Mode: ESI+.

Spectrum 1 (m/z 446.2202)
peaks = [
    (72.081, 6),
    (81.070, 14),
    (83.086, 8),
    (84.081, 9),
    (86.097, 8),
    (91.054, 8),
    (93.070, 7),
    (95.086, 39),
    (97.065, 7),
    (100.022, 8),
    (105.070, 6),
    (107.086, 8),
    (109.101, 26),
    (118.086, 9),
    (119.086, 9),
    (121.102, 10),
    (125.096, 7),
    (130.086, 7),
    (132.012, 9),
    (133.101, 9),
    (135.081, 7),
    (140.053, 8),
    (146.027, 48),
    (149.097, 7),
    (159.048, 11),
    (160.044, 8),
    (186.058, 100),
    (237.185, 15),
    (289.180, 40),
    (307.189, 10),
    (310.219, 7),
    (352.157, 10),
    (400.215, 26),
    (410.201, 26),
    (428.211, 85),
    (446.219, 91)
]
C21H36NO7S+; most likely C21H35NO7S as [M+H]+. No structure assigned. tR 193 s.
Peaks: m/z 72.081 C4H10N+; m/z 81.070 C6H9+; m/z 83.086 C6H11+; m/z 84.081 C5H10N+; m/z 86.097 C5H12N+; m/z 91.054 C7H7+; m/z 93.070 C7H9+; m/z 95.086 C7H11+; m/z 97.065 C6H9O+; m/z 100.022 C4H6NS+; m/z 105.070 C8H9+; m/z 107.086 C8H11+; m/z 109.101 C8H13+; m/z 118.086 C5H12NO2+; m/z 119.086 C9H11+; m/z 121.102 C9H13+; m/z 125.096 C8H13O+; m/z 130.086 C6H12NO2+; m/z 132.012 C4H6NO2S+; m/z 133.101 C10H13+; m/z 135.081 C9H11O+; m/z 140.053 C7H10NS+; m/z 146.027 C5H8NO2S+; m/z 159.048 C7H11O2S+; m/z 160.044 C6H10NO2S+; m/z 186.058 C8H12NO2S+; m/z 237.185 C15H25O2+; m/z 289.180 C18H25O3+ loss of C3H11NO4S; m/z 307.189 C18H27O4+ loss of C3H9NO3S; m/z 310.219 C18H32NOS+ loss of C3H4O6; m/z 352.157 C18H26NO4S+ loss of C3H10O3; m/z 400.215 C20H34NO5S+ loss of CH2O2; m/z 428.211 C21H34NO6S+ loss of H2O; m/z 446.219 C21H36NO7S+ precursor

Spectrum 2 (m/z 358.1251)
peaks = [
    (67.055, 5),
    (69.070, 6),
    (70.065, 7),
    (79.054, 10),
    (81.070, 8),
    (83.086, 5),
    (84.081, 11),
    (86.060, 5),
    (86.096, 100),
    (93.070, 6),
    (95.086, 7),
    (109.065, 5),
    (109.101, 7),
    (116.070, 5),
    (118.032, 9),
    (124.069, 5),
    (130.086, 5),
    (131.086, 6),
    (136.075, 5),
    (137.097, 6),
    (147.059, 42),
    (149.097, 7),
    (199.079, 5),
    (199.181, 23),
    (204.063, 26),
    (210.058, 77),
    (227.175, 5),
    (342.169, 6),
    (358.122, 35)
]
Fragments with one fitting formula: 137.097 C9H13O+, 131.086 C10H11+, 109.101 C8H13+, 109.065 C7H9O+, 95.086 C7H11+, 93.070 C7H9+, 86.096 C5H12N+, 84.081 C5H10N+, 83.086 C6H11+, 81.070 C6H9+, 79.054 C6H7+, 70.065 C4H8N+, 69.070 C5H9+, 67.055 C5H7+. Tentative formulas, best first: C15H24N3O3S2+, score 0.38. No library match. tR 189 s.

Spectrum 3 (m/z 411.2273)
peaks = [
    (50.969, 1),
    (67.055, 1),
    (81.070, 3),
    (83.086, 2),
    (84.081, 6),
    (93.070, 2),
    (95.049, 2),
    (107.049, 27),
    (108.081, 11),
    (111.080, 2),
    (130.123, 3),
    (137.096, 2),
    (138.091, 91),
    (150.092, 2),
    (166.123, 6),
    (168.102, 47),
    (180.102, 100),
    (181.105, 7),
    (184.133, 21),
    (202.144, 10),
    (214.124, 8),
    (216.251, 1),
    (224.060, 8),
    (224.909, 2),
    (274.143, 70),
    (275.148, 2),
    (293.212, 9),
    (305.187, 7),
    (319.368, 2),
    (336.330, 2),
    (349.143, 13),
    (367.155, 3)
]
C24H31N2O4+; most likely C24H30N2O4 as [M+H]+. No structure assigned. tR 188 s.
Peaks: m/z 84.081 C5H10N+; m/z 107.049 C7H7O+; m/z 108.081 C7H10N+; m/z 138.091 C8H12NO+; m/z 166.123 C10H16NO+; m/z 168.102 C9H14NO2+; m/z 180.102 C10H14NO2+; m/z 184.133 C10H18NO2+; m/z 202.144 C10H20NO3+; m/z 214.124 C14H16NO+ loss of C10H15NO3; m/z 274.143 C16H20NO3+ loss of C8H11NO

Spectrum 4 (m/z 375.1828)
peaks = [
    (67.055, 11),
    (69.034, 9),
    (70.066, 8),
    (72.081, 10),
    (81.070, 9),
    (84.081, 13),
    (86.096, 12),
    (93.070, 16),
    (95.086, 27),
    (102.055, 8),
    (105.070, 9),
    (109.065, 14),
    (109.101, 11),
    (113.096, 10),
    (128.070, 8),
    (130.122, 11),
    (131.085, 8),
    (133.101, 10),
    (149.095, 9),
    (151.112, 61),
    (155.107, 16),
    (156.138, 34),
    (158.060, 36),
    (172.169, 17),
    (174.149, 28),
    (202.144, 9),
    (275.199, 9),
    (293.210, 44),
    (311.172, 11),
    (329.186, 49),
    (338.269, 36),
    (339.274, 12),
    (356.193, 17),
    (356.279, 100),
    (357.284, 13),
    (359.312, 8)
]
Fragments with one fitting formula: 174.149 C9H20NO2+, 172.169 C10H22NO+, 156.138 C9H18NO+, 155.107 C9H15O2+, 151.112 C10H15O+, 133.101 C10H13+, 131.085 C10H11+, 113.096 C7H13O+, 109.101 C8H13+, 109.065 C7H9O+, 105.070 C8H9+, 102.055 C4H8NO2+, 95.086 C7H11+, 93.070 C7H9+, 86.096 C5H12N+, 84.081 C5H10N+, 81.070 C6H9+, 72.081 C4H10N+, 70.066 C4H8N+, 69.034 C4H5O+, 67.055 C5H7+. No formula scored well. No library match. tR 184 s.

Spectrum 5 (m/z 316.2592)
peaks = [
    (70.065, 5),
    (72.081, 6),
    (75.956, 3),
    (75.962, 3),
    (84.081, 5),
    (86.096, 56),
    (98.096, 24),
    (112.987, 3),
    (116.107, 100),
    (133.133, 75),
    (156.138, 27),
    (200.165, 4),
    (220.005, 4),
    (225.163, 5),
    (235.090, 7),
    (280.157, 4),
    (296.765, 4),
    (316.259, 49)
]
Best ion formula, uncertain: C16H34N3O3+. This ion alone may not settle the call. tR 141 s.
Peaks: m/z 70.065 C4H8N+; m/z 72.081 C4H10N+; m/z 84.081 C5H10N+; m/z 86.096 C5H12N+; m/z 98.096 C6H12N+; m/z 116.107 C6H14NO+; m/z 133.133 C6H17N2O+ loss of C10H17NO2; m/z 156.138 C9H18NO+ loss of C7H16N2O2; m/z 200.165 C11H22NO2+ loss of C5H12N2O; m/z 316.259 C16H34N3O3+ precursor

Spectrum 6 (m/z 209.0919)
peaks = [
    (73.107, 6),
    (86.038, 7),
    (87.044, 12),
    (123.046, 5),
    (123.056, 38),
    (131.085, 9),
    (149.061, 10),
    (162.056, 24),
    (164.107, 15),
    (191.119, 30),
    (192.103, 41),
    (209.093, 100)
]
Best ion formula, uncertain: C10H13N2O3+. This ion alone may not settle the call. tR 50 s.

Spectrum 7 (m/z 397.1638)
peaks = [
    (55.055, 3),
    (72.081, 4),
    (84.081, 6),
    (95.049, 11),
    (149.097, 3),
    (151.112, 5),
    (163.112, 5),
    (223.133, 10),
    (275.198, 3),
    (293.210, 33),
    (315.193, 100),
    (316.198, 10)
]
Best ion formula, uncertain: C23H25O6+. A better scan would help confirm this. Some main peaks are unassigned, so the spectrum may be mixed. tR 181 s.

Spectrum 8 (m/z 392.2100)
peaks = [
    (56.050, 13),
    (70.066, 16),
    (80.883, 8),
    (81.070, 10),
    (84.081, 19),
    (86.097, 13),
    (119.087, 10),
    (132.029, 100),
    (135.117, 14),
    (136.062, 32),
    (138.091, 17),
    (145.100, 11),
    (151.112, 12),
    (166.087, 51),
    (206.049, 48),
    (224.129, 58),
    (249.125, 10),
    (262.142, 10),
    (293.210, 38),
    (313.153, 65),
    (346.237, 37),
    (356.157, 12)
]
Fragments with one fitting formula: 166.087 C9H12NO2+, 151.112 C10H15O+, 138.091 C8H12NO+, 136.062 C5H6N5+, 135.117 C10H15+, 86.097 C5H12N+, 84.081 C5H10N+, 81.070 C6H9+, 70.066 C4H8N+. No formula scored well. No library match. tR 185 s.

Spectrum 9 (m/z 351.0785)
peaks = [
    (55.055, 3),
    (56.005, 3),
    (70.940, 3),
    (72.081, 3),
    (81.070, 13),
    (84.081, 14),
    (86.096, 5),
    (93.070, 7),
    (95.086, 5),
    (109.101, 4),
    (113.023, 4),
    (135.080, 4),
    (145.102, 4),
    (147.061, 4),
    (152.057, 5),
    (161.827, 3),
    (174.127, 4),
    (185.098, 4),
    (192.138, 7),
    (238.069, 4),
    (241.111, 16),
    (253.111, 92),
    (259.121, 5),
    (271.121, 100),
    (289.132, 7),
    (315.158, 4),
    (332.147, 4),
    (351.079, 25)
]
Mass differences fit SO3 to 271.121. Fragments with one fitting formula: 93.070 C7H9+, 86.096 C5H12N+, 84.081 C5H10N+, 81.070 C6H9+. Tentative formulas, best first: C11H19N4O5S2+, score 0.09. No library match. tR 176 s.

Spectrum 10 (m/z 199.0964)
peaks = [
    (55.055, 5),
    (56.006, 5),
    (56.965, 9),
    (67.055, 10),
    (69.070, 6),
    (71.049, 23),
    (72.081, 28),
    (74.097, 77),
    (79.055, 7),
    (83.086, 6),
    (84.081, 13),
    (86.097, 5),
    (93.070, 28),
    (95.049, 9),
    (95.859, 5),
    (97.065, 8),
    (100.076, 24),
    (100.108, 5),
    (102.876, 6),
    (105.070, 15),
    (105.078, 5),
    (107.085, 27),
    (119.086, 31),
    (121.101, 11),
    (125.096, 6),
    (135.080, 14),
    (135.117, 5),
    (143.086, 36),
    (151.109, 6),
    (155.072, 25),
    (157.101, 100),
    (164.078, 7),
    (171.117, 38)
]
Mass differences fit CH2O2 + H2O to 135.080, C5H8O4 to 67.055. Fragments with one fitting formula: 135.080 C9H11O+, 125.096 C8H13O+, 121.101 C9H13+, 119.086 C9H11+, 107.085 C8H11+, 105.070 C8H9+, 97.065 C6H9O+, 95.049 C6H7O+, 93.070 C7H9+, 83.086 C6H11+, 79.055 C6H7+, 71.049 C4H7O+, 69.070 C5H9+, 67.055 C5H7+. No formula scored well. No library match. tR 155 s.

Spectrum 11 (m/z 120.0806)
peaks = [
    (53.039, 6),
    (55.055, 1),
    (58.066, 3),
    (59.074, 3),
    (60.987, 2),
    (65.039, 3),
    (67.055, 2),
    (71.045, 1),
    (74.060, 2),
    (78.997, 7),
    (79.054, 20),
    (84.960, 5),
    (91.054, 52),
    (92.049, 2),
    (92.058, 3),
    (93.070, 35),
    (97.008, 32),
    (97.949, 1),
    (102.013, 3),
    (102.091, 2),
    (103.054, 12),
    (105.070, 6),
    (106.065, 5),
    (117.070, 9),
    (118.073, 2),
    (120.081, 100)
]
Best ion formula, uncertain: C8H10N+. Possibly formed in the source. tR 197 s.
Peaks: m/z 53.039 C4H5+ loss of C4H5N; m/z 65.039 C5H5+ loss of C3H5N; m/z 67.055 C5H7+ loss of C3H3N; m/z 79.054 C6H7+ loss of C2H3N; m/z 91.054 C7H7+ loss of CH3N; m/z 92.049 C6H6N+ loss of C2H4; m/z 93.070 C7H9+ loss of HCN; m/z 103.054 C8H7+ loss of NH3; m/z 106.065 C7H8N+ loss of CH2; m/z 120.081 C8H10N+ precursor

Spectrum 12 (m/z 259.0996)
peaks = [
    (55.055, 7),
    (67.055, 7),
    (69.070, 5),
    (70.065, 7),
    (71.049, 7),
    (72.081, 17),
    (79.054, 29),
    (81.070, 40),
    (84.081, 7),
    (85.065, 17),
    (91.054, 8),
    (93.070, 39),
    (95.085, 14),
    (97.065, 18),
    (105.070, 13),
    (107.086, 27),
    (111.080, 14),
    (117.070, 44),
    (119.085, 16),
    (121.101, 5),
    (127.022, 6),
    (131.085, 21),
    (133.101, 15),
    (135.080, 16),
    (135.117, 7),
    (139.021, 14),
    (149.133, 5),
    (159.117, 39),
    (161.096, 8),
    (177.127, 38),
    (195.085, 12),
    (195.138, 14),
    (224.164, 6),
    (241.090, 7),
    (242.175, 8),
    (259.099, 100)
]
Mass differences fit H2O to 241.090, CH2O2 + H2O to 195.085. Fragments with one fitting formula: 135.117 C10H15+, 135.080 C9H11O+, 133.101 C10H13+, 131.085 C10H11+, 121.101 C9H13+, 119.085 C9H11+, 117.070 C9H9+, 111.080 C7H11O+, 107.086 C8H11+, 105.070 C8H9+, 97.065 C6H9O+, 95.085 C7H11+, 93.070 C7H9+, 91.054 C7H7+, 85.065 C5H9O+, 81.070 C6H9+, 79.054 C6H7+, 71.049 C4H7O+, 69.070 C5H9+, 67.055 C5H7+, 55.055 C4H7+. Tentative formulas, best first: C15H16ClN2+, score 0.28. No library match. tR 136 s.

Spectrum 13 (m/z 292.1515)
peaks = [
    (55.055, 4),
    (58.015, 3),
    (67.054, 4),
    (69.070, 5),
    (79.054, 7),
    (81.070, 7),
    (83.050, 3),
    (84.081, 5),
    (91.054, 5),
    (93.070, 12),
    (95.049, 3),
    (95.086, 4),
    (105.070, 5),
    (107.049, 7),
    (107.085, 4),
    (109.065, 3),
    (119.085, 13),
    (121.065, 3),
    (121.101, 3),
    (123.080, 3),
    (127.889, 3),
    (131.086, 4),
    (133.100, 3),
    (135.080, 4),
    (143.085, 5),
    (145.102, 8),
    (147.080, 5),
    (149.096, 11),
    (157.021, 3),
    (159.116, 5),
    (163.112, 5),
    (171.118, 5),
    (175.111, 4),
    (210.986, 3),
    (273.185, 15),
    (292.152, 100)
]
Fragments with one fitting formula: 163.112 C11H15O+, 149.096 C10H13O+, 121.101 C9H13+, 121.065 C8H9O+, 119.085 C9H11+, 109.065 C7H9O+, 107.085 C8H11+, 107.049 C7H7O+, 105.070 C8H9+, 95.086 C7H11+, 95.049 C6H7O+, 93.070 C7H9+, 91.054 C7H7+, 84.081 C5H10N+, 83.050 C5H7O+, 81.070 C6H9+, 79.054 C6H7+, 69.070 C5H9+, 67.054 C5H7+, 55.055 C4H7+. No formula scored well. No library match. tR 168 s.

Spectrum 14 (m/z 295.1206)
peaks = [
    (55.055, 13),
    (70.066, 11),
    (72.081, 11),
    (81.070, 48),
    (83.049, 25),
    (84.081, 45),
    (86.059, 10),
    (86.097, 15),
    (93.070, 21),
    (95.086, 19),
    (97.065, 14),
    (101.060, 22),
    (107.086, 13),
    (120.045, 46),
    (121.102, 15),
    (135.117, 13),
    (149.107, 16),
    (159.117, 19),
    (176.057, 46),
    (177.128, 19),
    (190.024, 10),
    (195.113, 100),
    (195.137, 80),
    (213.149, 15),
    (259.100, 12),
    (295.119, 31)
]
Mass differences fit 2 H2O to 259.100. Fragments with one fitting formula: 159.117 C12H15+, 149.107 C9H13N2+, 135.117 C10H15+, 121.102 C9H13+, 107.086 C8H11+, 101.060 C5H9O2+, 97.065 C6H9O+, 95.086 C7H11+, 93.070 C7H9+, 86.097 C5H12N+, 86.059 C4H8NO+, 84.081 C5H10N+, 83.049 C5H7O+, 81.070 C6H9+, 72.081 C4H10N+, 70.066 C4H8N+, 55.055 C4H7+. Tentative formulas, best first: C15H20ClN2O2+, score 0.48; C14H20N2O3P+, score 0.12. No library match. tR 136 s.

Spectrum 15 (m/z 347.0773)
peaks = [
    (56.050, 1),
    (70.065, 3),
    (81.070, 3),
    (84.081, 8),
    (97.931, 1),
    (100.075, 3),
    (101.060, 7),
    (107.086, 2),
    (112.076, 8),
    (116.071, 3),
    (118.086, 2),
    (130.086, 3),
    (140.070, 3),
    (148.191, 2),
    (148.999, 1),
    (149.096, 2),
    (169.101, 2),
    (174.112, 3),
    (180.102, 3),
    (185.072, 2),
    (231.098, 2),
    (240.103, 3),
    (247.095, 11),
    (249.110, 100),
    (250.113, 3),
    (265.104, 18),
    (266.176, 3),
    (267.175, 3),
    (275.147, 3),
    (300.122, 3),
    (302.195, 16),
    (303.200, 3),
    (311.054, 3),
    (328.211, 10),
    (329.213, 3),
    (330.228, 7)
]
Best ion formula, uncertain: C12H20NaO8S+. This ion alone may not settle the call. tR 160 s.
Peaks: m/z 101.060 C5H9O2+; m/z 249.110 C12H18NaO4+ loss of H2O4S; m/z 265.104 C12H18NaO5+ loss of H2O3S

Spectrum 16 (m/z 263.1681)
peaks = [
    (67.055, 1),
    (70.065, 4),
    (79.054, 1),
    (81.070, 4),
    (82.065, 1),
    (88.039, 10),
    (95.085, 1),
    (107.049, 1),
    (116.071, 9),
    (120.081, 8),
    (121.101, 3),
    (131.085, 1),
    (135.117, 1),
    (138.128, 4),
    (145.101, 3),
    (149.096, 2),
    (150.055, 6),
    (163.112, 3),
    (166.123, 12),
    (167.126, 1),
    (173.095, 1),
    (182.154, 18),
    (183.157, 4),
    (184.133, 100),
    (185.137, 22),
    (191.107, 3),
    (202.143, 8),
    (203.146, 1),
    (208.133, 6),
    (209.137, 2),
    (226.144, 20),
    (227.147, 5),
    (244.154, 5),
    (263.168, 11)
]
C12H24NO5+; most likely C12H23NO5 as [M+H]+. No structure assigned. What was isolated is the M+1 isotope of that ion. tR 133 s.

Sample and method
Organism: Mus musculus
MS platform: Q Exactive
Time: surgery
Strain: C57BL/6N
Extract: methanol-water (1:1)
Latitude and longitude as deposited: 42.06 N, 87.67 W
Method: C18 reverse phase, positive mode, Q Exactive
Material: stool
Sleep: ad libitum
Treatment: BBS (control)
Title: ONR Primary - Stool
Tags: sleep, GNPS, ONR, Stool, Metabolomics
